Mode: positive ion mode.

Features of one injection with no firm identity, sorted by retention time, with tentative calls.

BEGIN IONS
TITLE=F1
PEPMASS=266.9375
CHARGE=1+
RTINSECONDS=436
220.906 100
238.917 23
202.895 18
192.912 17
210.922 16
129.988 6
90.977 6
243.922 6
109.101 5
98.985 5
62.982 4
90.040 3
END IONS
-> Reads as inorganic or metal-containing ion.

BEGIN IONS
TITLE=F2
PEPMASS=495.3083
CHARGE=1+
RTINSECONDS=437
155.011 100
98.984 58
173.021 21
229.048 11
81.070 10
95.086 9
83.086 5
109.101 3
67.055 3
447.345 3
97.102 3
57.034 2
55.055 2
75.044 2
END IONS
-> Ion C24H48O8P+, likely [M+H]+ of C24H47O8P; structure open. Class: Glycerophospholipids.
Annotated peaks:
- 81.070 = C6H9+
- 83.086 = C6H11+
- 95.086 = C7H11+
- 98.984 = H4O4P+
- 155.011 = C3H8O5P+
- 173.021 = C3H10O6P+
- 229.048 = C6H14O7P+

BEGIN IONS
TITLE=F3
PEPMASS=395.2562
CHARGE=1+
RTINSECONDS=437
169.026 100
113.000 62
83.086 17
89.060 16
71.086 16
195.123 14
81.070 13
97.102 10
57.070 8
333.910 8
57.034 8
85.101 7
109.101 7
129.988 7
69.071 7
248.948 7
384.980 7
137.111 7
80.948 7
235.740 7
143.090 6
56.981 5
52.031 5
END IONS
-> Formula candidates: C19H40O6P+ 0.52. If right, neutral C19H39O6P, [M+H]+. Under C19H40O6P+: fragment formulas: 169.026 C4H10O5P+, 113.000 CH6O4P+, 109.101 C8H13+, 97.102 C7H13+, 89.060 C4H9O2+, 85.101 C6H13+, 83.086 C6H11+, 81.070 C6H9+, 71.086 C5H11+, 69.071 C5H9+, 57.070 C4H9+, 57.034 C3H5O+.

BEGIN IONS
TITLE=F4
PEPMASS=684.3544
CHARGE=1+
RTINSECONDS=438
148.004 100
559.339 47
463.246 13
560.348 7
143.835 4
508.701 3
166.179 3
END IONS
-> Tentative composition C36H55NNaO8S+. Another ion of the same compound would help confirm this.
Annotated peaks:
- 148.004 = C2H7NNaO3S+
- 463.246 = C27H36NaO5+
- 559.339 = C34H48NaO5+ loss of C2H7NO3S

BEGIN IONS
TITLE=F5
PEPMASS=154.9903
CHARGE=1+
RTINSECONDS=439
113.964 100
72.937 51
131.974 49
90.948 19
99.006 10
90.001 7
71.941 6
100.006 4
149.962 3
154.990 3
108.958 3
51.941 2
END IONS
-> Reads as inorganic or metal-containing ion.

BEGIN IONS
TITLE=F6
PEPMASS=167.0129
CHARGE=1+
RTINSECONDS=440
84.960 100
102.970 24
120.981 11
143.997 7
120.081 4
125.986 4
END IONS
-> Reads as inorganic or metal-containing ion.

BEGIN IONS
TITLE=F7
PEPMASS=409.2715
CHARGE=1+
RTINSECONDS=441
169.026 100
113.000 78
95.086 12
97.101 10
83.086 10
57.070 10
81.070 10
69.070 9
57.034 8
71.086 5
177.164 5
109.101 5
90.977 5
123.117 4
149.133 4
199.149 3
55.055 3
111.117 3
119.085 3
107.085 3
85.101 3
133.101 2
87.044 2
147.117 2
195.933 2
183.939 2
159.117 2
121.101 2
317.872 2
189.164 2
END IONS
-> Ion C20H42O6P+, likely [M+H]+ of C20H41O6P; structure open.
Annotated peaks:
- 57.034 = C3H5O+
- 57.070 = C4H9+
- 69.070 = C5H9+
- 71.086 = C5H11+
- 81.070 = C6H9+
- 83.086 = C6H11+
- 95.086 = C7H11+
- 97.101 = C7H13+
- 109.101 = C8H13+
- 113.000 = CH6O4P+
- 123.117 = C9H15+
- 169.026 = C4H10O5P+
- 177.164 = C13H21+
Possible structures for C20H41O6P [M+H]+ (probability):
- 19% CCCCCCCCCCCCCCCC1OCC(COP(=O)(O)OC)O1 (in silico)
- 81% not listed

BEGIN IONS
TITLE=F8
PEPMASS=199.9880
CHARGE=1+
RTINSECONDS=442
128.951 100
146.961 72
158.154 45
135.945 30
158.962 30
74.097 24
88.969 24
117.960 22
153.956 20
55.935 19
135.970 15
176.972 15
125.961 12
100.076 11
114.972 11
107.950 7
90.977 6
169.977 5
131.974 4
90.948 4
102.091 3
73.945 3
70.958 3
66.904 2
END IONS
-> Reads as inorganic or metal-containing ion.

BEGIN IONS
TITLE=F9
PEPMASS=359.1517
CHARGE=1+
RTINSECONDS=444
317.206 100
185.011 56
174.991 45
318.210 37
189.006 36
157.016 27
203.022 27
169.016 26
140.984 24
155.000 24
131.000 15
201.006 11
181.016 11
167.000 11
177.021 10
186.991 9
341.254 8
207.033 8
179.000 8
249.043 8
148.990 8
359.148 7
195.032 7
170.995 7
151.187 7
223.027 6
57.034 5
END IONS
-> Reads as metal adduct ion. This scan alone may not settle the call.

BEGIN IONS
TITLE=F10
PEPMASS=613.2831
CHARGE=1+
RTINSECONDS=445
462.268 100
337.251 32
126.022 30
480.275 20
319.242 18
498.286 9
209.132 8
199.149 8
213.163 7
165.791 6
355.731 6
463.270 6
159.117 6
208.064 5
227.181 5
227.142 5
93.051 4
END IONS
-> [M+NH4]+ of C26H45NO10S2; a weak lead is 3-Sulfocholyltaurine, CC(CCC(=O)NCCS(=O)(=O)O)C1CCC2C3C(O)CC4CC(OS(=O)(=O)O)CCC4(C)C3CC(O)C12C or something close to it. Class: Steroids and steroid derivatives.
Annotated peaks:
- 126.022 = C2H8NO3S+
- 159.117 = C12H15+
- 199.149 = C15H19+
- 208.064 = C7H14NO4S+
- 462.268 = C22H40NO9+ loss of C4H9NOS2
Possible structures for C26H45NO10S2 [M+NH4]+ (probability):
- 28% 3-Sulfocholyltaurine, CC(CCC(=O)NCCS(=O)(=O)O)C1CCC2C3C(O)CC4CC(OS(=O)(=O)O)CCC4(C)C3CC(O)C12C
- 14% CC(CCC(=O)NCCS(=O)(=O)O)C1CCC2C3C(OS(=O)(=O)O)CC4CC(O)CCC4(C)C3CC(O)C12C
- 3% CC(CCC(=O)NCCS(=O)(=O)O)C1CCC2C3C(O)CC4CC(O)CCC4(C)C3CC(OS(=O)(=O)O)C12C (in silico)
- 55% not listed

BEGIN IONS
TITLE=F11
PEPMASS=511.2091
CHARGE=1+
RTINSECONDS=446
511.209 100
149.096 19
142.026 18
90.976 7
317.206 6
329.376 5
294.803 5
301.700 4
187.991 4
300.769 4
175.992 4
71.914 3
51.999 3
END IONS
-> Tentative composition C30H32NaO6+. This scan alone may not settle the call.

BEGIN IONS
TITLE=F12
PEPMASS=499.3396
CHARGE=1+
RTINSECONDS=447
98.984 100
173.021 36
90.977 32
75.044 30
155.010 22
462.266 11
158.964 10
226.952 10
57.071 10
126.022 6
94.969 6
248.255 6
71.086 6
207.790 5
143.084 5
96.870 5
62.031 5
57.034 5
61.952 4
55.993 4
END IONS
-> A weak lead: LPG O-18:0, C24H51O8P, [M+H]+.
Annotated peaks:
- 57.034 = C3H5O+
- 57.071 = C4H9+
- 71.086 = C5H11+
- 75.044 = C3H7O2+
- 98.984 = H4O4P+
- 155.010 = C3H8O5P+
- 173.021 = C3H10O6P+

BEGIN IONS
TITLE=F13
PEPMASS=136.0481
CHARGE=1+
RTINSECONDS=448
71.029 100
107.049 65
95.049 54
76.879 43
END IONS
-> Tentative composition C4H7N3NaO+. Another ion of the same compound would help confirm this.

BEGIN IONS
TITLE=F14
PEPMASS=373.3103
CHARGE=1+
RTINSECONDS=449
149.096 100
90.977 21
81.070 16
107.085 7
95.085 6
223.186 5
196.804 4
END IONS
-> Formula candidates: C25H41O2+ 0.75. Under C25H41O2+: main product ions: 149.096 C10H13O+, 107.085 C8H11+, 95.085 C7H11+, 81.070 C6H9+.

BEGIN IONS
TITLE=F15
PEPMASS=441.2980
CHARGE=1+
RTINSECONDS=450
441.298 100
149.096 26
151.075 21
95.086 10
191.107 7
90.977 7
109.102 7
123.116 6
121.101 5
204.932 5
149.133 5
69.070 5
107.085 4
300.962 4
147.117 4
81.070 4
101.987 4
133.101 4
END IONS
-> Ion C26H42NaO4+, likely [M+Na]+ of C26H42O4; structure open. This scan alone may not settle the call.
Annotated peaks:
- 69.070 = C5H9+
- 81.070 = C6H9+
- 95.086 = C7H11+
- 107.085 = C8H11+
- 109.102 = C8H13+
- 121.101 = C9H13+
- 123.116 = C9H15+
- 133.101 = C10H13+
- 147.117 = C11H15+
- 149.096 = C10H13O+
- 149.133 = C11H17+
- 151.075 = C9H11O2+
- 191.107 = C12H15O2+
- 441.298 = C26H42NaO4+ (precursor)
Possible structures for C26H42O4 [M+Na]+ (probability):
- 32% Maxacalcitol, C=C1C(=CC=C2CCCC3(C)C2CCC3C(C)OCCC(C)(C)O)CC(O)CC1O
- 8% CCC1C(=O)C2C3CCC(C(C)CCC(=O)O)C3(C)CCC2C2(C)CCC(O)CC12
- 5% CC(CCCC(C)(C)O)C1CCC2C(=CC=C3CC(O)CC(O)C3=O)CCCC21C
- 55% not listed
